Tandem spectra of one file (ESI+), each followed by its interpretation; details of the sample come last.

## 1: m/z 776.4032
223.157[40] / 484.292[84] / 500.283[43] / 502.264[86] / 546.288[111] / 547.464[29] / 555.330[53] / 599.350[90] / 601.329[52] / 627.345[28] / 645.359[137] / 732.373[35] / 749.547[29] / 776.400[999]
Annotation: Ion C35H59N7NaO9S+, likely [M+Na]+ of C35H59N7O9S; structure open. Estimated probability 0.72. Observed at 151 s.

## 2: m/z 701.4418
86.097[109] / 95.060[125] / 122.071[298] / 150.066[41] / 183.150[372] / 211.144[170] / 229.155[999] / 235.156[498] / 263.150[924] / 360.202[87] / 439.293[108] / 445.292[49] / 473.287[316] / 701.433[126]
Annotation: Small ions: 122.071 C6H8N3+, 95.060 C5H7N2+, 86.097 C5H12N+. Formula: undetermined. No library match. Observed at 174 s.

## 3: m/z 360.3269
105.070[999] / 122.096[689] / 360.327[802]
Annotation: [M+H]+ of C24H41NO; a weak lead is C16 0 N-Acyl 2-phenylethylamine, CCCCCCCCCCCCCCCC(=O)NCCc1ccccc1 or something close to it. Estimated probability 0.60. Observed at 354 s.
Structure candidates for C24H41NO [M+H]+, most likely first: C16 0 N-Acyl 2-phenylethylamine, CCCCCCCCCCCCCCCC(=O)NCCc1ccccc1 (60%) | N-[(4-methylphenyl)methyl]hexadecanamide, CCCCCCCCCCCCCCCC(=O)NCc1ccc(C)cc1 (5%) | not listed (35%)
Assigned peaks: 360.327 C24H42NO+ precursor | 122.096 C8H12N+ | 105.070 C8H9+

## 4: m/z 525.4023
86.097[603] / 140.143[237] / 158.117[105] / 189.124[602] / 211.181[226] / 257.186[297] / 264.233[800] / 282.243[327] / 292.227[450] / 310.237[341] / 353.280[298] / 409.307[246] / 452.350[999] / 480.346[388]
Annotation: Tentative composition C28H53N4O5+. This scan alone may not settle the call. Estimated probability 0.78. Observed at 311 s.
Assigned peaks: 480.346 C26H46N3O5+ (loss of C2H7N) | 452.350 C25H46N3O4+ (loss of C3H7NO) | 409.307 C23H41N2O4+ | 353.280 C20H37N2O3+ | 292.227 C18H30NO2+ | 282.243 C17H32NO2+ | 264.233 C17H30NO+ | 257.186 C13H25N2O3+ | 211.181 C12H23N2O+ | 189.124 C8H17N2O3+ | 158.117 C8H16NO2+ | 140.143 C9H18N+ | 86.097 C5H12N+

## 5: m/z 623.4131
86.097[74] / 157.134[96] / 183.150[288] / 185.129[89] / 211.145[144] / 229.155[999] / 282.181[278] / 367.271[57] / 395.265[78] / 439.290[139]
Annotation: Tentative composition C31H55N6O7+. This scan alone may not settle the call. Estimated probability 0.56. Observed at 189 s.
Assigned peaks: 395.265 C20H35N4O4+ | 282.181 C14H24N3O3+ | 229.155 C11H21N2O3+ | 211.145 C11H19N2O2+ | 185.129 C9H17N2O2+ | 183.150 C10H19N2O+ | 157.134 C8H17N2O+ | 86.097 C5H12N+

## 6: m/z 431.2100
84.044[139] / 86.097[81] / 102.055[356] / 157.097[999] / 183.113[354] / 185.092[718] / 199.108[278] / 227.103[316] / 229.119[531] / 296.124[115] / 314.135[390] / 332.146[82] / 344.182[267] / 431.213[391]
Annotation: Small ions: 157.097 C7H13N2O2+, 102.055 C4H8NO2+, 86.097 C5H12N+, 84.044 C4H6NO+. Formula: undetermined. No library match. Observed at 62 s.

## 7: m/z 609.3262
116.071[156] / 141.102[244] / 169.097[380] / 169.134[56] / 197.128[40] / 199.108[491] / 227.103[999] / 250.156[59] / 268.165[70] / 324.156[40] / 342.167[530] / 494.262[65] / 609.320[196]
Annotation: Tentative composition C28H45N6O9+. Estimated probability 0.51. Observed at 117 s.
Assigned peaks: 609.320 C28H45N6O9+ precursor | 494.262 C23H36N5O7+ | 342.167 C15H24N3O6+ | 324.156 C15H22N3O5+ | 268.165 C13H22N3O3+ | 250.156 C13H20N3O2+ | 199.108 C9H15N2O3+ | 197.128 C10H17N2O2+ | 169.134 C9H17N2O+ | 169.097 C8H13N2O2+ | 141.102 C7H13N2O+ | 116.071 C5H10NO2+

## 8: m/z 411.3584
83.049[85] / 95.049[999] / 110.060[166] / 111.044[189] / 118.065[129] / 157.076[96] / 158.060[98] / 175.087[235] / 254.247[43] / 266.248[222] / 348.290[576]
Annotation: Tentative composition C24H47N2O3+. This ion alone may not settle the call. Estimated probability 0.70. Observed at 336 s.
Assigned peaks: 348.290 C22H38NO2+ (loss of C2H9NO) | 266.248 C17H32NO+ | 254.247 C16H32NO+ | 118.065 C8H8N+ | 111.044 C6H7O2+ | 110.060 C6H8NO+ | 95.049 C6H7O+ | 83.049 C5H7O+

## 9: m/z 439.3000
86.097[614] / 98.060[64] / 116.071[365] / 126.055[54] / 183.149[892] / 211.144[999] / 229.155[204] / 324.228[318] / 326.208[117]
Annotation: Small ions: 126.055 C6H8NO2+, 116.071 C5H10NO2+, 98.060 C5H8NO+, 86.097 C5H12N+. Commonly read as 86.097 (leucine or isoleucine immonium), though other structures fit. Candidate ion formulas, none certain: C24H43N2O3S+ (88% of fragment height). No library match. Observed at 150 s.

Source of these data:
Organisms in the study include: Pseudomonas, Bacillus
Mass spectrometer: Q Exactive
Time: 72 hours
Strain: 1606
Study: Pseud Bac timecourse
Repository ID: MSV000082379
